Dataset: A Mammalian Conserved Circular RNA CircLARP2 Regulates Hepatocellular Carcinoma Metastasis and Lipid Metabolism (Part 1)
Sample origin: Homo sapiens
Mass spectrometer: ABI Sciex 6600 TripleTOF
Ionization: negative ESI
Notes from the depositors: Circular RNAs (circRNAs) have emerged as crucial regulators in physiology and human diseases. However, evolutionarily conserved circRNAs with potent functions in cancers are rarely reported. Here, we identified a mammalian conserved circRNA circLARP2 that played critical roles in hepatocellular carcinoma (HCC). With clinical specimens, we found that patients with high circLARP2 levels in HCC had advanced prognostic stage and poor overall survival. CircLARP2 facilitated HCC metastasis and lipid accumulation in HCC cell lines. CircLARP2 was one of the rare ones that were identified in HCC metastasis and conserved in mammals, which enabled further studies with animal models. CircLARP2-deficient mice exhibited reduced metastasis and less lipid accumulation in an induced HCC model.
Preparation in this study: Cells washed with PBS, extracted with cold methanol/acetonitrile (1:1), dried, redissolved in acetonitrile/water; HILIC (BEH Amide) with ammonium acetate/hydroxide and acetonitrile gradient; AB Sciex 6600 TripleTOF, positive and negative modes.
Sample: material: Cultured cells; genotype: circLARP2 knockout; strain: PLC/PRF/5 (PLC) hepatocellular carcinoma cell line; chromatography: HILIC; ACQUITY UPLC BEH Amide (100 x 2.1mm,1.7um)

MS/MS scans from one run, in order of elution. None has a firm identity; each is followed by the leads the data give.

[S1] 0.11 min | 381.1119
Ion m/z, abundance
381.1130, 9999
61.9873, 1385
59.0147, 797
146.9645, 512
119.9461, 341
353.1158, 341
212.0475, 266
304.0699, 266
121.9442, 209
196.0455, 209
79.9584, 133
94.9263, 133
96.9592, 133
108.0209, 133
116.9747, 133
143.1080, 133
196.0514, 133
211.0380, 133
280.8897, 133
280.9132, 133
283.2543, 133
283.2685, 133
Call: Losses from the precursor: CO to 353.1158. Fragments with one fitting formula: 59.0147 C2H3O2-.

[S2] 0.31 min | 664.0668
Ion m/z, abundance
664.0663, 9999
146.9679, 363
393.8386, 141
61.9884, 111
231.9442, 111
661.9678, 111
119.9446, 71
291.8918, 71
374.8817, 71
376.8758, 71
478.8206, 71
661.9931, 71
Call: Likely inorganic or metal-containing ion. (p = 0.65)

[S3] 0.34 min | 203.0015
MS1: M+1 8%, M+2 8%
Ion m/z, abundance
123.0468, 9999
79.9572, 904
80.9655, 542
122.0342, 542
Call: Composition C7H7O5S-; not identified further. This scan alone may not settle the call. Some main peaks are unassigned, so the spectrum may be mixed.

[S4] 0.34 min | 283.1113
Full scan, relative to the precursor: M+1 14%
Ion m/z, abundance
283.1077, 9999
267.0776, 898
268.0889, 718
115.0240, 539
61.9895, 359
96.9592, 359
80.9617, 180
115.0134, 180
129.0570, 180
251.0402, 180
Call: Tentative composition C16H15N2O3-. This scan alone may not settle the call.

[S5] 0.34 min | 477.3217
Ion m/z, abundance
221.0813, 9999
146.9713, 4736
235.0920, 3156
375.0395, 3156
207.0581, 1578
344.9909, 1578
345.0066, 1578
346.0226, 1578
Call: Tentative composition C28H45O6-. Some main peaks are unassigned, so the spectrum may be mixed.

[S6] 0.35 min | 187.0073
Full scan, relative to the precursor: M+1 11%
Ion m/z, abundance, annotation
107.0505, 9999, C7H7O-
79.9572, 2430, 
106.0439, 342, 
Call: Likely p-Cresol sulfate, Cc1ccc(OS(=O)(=O)O)cc1 (C7H8O4S, [M-H]-). (p = 0.73).
Ranked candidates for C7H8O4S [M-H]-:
  p-Cresol sulfate, Cc1ccc(OS(=O)(=O)O)cc1 0.73
  o-cresol sulfate, Cc1ccccc1OS(=O)(=O)O 0.05
  other 0.22

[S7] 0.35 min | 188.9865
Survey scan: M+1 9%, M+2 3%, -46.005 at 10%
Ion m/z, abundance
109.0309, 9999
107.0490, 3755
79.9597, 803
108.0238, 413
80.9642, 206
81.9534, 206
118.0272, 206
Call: Composition C6H5O5S-; not identified further. This scan alone may not settle the call.

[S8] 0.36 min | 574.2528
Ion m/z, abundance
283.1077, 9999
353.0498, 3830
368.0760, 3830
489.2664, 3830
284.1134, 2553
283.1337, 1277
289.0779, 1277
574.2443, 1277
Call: Candidate ion formulas, none certain: C30H41NO8P- (score 0.08, explains 100%).

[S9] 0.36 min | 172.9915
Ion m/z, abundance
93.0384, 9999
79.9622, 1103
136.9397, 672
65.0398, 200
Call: Composition C6H5O4S-; not identified further. This scan alone may not settle the call. Some main peaks are unassigned, so the spectrum may be mixed.

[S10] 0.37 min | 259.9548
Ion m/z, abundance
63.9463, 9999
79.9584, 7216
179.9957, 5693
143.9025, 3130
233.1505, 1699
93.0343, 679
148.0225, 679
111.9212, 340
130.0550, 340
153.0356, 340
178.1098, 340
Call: Likely inorganic or metal-containing ion. (p = 0.80)

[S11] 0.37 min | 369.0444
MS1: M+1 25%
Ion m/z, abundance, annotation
289.0850, 9999, C19H13O3-
271.0743, 8080, C19H11O2-
353.0498, 7446, 
369.0417, 3645, precursor
79.9572, 1977, 
270.0689, 1977, 
353.1924, 1977, 
273.0884, 1582, 
59.0137, 791, C2H3O2-
93.0356, 791, C6H5O-
96.9592, 791, HO4S-
156.9928, 791, 
157.0087, 791, 
172.9865, 791, 
293.1776, 791, 
309.1704, 791, 
353.2030, 791, 
80.9604, 395, 
106.0439, 395, 
154.9449, 395, 
241.0562, 395, 
243.0675, 395, 
Call: Tentative composition C19H13O6S-. (p = 0.51)

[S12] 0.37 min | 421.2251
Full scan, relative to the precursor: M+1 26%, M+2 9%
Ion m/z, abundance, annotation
80.9655, 9999, HO3S-
421.2250, 1333, precursor
289.0826, 399, 
271.0766, 319, 
337.1902, 319, 
Call: [M-H]- of C20H38O7S; best candidate, uncertain: Docusate, CCCCC(CC)COC(=O)CC(C(=O)OCC(CC)CCCC)S(=O)(=O)O. Likely class: Fatty Acyls. (p = 0.61).
Ranked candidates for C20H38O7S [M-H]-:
  Docusate, CCCCC(CC)COC(=O)CC(C(=O)OCC(CC)CCCC)S(=O)(=O)O 0.61
  1,4-dioctoxy-1,4-dioxobutane-2-sulfonic acid, CCCCCCCCOC(=O)CC(C(=O)OCCCCCCCC)S(=O)(=O)O 0.06
  1,4-di(octan-3-yloxy)-1,4-dioxobutane-2-sulfonic acid, CCCCCC(CC)OC(=O)CC(C(=O)OC(CC)CCCCC)S(=O)(=O)O 0.03
  other 0.30

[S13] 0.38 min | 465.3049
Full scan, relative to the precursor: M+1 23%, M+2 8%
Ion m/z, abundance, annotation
465.2995, 9999, precursor
96.9592, 1080, HO4S-
421.2279, 56, 
Call: Likely formula C27H46O4S ([M-H]-, ion C27H45O4S-). This scan alone may not settle the call. (p = 0.91).
Ranked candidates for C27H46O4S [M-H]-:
  cholesterol sulfate, CC(C)CCCC(C)C1CCC2C3CC=C4CC(OS(=O)(=O)O)CCC4(C)C3CCC12C 0.37
  CC(C)CCCC(C)C1CCC2C3CC=C4C(OS(=O)(=O)O)CCCC4(C)C3CCC12C 0.10
  CC(CCC(C)(C)C)C1CCC2C3CC=C4CC(OS(=O)(=O)O)CCC4(C)C3CCC12C 0.09
  CC(C)CCCC(C)C1CCC2C3CC=C4CCCC(OS(=O)(=O)O)C4(C)C3CCC12C 0.09
  CC(C)CCCC(C)C1CC2C3CC=C4CC(OS(=O)(=O)O)CCC4(C)C3CCC2(C)C1 0.07
  other 0.28

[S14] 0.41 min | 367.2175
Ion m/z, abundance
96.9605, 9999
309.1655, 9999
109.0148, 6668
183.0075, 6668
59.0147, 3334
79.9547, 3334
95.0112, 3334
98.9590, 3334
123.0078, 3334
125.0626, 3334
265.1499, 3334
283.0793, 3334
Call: Composition C17H35O6S-; not identified further. This ion alone may not settle the call.

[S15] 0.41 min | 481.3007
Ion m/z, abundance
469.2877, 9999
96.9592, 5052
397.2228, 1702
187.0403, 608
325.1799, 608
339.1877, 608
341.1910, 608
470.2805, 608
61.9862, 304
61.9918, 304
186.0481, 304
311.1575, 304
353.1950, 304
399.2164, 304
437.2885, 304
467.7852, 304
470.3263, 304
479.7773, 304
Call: Tentative composition C27H45O5S-.

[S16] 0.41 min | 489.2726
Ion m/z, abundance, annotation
283.1101, 9999, C14H20O4P-
485.2745, 6337, 
486.2748, 696, 
126.9031, 348, 
481.2712, 348, 
284.1087, 232, 
325.1824, 232, 
339.1954, 232, 
469.2847, 232, 
481.2897, 232, 
Call: Likely formula C28H43O5P ([M-H]-, ion C28H42O5P-). This scan alone may not settle the call. (p = 0.86)

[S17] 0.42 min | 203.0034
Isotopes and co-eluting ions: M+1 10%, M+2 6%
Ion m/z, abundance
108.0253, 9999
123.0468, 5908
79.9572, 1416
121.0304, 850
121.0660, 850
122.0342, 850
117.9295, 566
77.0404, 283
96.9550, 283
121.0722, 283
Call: Tentative composition C7H7O5S-. This scan alone may not settle the call. Some main peaks are unassigned, so the spectrum may be mixed.

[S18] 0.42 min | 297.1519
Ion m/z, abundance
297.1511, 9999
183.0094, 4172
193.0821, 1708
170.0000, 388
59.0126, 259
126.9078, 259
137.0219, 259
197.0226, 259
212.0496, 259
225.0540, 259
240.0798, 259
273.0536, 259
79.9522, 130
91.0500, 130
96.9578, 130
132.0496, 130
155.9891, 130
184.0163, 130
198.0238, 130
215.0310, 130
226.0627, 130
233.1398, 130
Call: Likely formula C16H26O3S ([M-H]-, ion C16H25O3S-).

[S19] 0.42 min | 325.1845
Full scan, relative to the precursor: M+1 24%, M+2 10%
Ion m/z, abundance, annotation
325.1799, 9999, precursor
183.0113, 1125, C8H7O3S-
170.0019, 60, 
198.0337, 60, 
Call: Tentative composition C18H29O3S-. (p = 0.54).
Ranked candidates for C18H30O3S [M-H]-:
  Dodecylbenzenesulfonic acid, CCCCCCCCCCCCc1ccc(S(=O)(=O)O)cc1 0.30
  4-dodecan-3-ylbenzenesulfonic acid, CCCCCCCCCC(CC)c1ccc(S(=O)(=O)O)cc1 0.05
  other 0.65

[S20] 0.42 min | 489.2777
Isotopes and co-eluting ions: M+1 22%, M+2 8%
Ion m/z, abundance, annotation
283.1077, 9999, C14H20O4P-
485.2807, 8324, 
126.9015, 548, 
284.1158, 411, 
481.3082, 411, 
486.2810, 411, 
489.2850, 411, 
325.1748, 274, 
325.1951, 274, 
339.2058, 274, 
469.2968, 274, 
Call: Likely formula C28H43O5P ([M-H]-, ion C28H42O5P-). This scan alone may not settle the call. (p = 0.86)

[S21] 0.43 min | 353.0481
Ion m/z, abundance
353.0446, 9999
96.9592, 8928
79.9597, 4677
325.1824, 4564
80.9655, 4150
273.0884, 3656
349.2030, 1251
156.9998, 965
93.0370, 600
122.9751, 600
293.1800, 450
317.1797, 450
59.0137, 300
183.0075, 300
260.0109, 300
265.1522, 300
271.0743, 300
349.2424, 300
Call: Likely inorganic or metal-containing ion. (p = 0.80) The spectrum may be mixed.

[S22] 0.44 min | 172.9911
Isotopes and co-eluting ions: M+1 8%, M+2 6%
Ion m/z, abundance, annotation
93.0356, 9999, C6H5O-
79.9597, 2502, 
136.9397, 652, 
68.9964, 326, 
76.9738, 326, 
109.0295, 326, 
Call: Likely formula C6H6O4S ([M-H]-, ion C6H5O4S-). (p = 0.80).
Ranked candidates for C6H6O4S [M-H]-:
  O-phenolsulfonic acid, O=S(=O)(O)c1ccccc1O 0.07
  Phenylsulfate, O=S(=O)(O)Oc1ccccc1 0.07
  m-Phenolsulfonic acid, O=S(=O)(O)c1cccc(O)c1 0.04
  other 0.82
